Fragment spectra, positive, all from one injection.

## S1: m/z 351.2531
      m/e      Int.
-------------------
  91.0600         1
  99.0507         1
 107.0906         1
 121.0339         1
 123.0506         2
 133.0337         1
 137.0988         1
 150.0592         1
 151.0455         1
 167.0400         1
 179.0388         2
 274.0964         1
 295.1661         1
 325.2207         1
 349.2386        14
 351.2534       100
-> Best ion formula, uncertain: C19H36NaO4+. This ion alone may not settle the call. Observed at 6.6 min.

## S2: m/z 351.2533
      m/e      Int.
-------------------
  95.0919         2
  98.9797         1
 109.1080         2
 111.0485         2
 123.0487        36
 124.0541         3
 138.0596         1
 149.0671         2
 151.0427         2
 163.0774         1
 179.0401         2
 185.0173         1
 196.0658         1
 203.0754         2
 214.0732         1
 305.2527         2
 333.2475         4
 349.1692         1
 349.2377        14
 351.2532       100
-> Ion formula C19H36NaO4+; adduct and structure open. This ion alone may not settle the call. Observed at 6.6 min.

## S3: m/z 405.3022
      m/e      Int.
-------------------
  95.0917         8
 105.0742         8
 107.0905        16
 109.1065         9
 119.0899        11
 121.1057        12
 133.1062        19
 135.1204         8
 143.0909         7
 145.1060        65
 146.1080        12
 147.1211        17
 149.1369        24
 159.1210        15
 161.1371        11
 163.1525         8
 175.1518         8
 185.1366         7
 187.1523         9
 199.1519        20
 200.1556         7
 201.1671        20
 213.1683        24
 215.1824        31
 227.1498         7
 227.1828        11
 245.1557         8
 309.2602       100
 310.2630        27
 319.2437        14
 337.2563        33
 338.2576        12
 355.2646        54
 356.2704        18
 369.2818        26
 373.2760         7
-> Ion formula C25H41O4+; adduct and structure open. A better scan would help confirm this. Observed at 6.7 min.

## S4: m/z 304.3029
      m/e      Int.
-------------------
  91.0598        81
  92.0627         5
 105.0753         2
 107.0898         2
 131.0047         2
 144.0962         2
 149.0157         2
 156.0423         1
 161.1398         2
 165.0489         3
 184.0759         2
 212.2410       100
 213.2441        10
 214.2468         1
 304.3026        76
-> Best ion formula, uncertain: C21H38N+. A better scan would help confirm this. Much of the strong signal is not assigned to this ion. Observed at 6.5 min.

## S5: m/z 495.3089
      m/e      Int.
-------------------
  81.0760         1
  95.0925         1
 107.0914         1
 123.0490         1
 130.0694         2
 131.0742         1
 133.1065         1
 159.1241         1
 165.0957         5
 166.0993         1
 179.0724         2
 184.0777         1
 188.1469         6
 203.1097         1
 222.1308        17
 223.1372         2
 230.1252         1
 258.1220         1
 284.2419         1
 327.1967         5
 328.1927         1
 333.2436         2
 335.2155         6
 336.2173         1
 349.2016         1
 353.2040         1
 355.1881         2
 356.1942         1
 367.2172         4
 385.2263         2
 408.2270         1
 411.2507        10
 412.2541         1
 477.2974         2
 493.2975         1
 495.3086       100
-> Best ion formula, uncertain: C29H40N3O4+. The selected precursor is its M+1 isotope peak. (p = 0.65). Observed at 6.5 min.

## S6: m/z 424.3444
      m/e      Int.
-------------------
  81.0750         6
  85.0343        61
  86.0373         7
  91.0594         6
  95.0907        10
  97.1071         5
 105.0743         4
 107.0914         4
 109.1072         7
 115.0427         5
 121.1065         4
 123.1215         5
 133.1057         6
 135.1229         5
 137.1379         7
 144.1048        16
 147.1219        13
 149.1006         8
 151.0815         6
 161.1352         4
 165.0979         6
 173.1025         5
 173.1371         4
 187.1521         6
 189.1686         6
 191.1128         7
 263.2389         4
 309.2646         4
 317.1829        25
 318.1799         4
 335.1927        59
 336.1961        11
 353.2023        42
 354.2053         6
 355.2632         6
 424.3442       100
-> Best ion formula, uncertain: C25H46NO4+. Much of the strong signal is not assigned to this ion. Observed at 6.7 min.

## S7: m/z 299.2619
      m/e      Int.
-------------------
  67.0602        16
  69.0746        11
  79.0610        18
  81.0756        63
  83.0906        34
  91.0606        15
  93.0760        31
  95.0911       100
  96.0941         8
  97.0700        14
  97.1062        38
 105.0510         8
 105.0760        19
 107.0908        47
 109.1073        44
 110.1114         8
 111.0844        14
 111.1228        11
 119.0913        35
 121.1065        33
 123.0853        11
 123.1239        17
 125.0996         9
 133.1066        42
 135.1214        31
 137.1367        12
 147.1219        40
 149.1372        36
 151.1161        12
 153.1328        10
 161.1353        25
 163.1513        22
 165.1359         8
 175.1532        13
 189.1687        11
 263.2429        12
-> Best ion formula, uncertain: C18H35O3+. A better scan would help confirm this. Much of the strong signal is not assigned to this ion. Observed at 6.8 min.

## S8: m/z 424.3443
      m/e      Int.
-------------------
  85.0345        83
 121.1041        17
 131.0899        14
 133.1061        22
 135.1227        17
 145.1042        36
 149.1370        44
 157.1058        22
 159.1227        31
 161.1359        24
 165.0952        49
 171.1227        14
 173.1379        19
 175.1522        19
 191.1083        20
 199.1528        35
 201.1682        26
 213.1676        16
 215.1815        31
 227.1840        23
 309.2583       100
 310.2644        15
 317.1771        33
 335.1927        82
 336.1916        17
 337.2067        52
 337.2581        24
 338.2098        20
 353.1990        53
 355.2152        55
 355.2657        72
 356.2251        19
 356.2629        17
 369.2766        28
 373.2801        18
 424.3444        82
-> Best ion formula, uncertain: C25H46NO4+. A better scan would help confirm this. Much of the strong signal is not assigned to this ion. Observed at 6.8 min.

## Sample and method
Species: Mus musculus
Mass spectrometer: impact
Extract: 50% methanol
Infection phase: pre
Treatment: uninfected control
Health: healthy
Time: day 0 post-infection
Method: LC-MS C18 positive ESI, maXis Impact
Latitude and longitude as deposited: 32.84 N, 117.26 W
Material: feces
Repository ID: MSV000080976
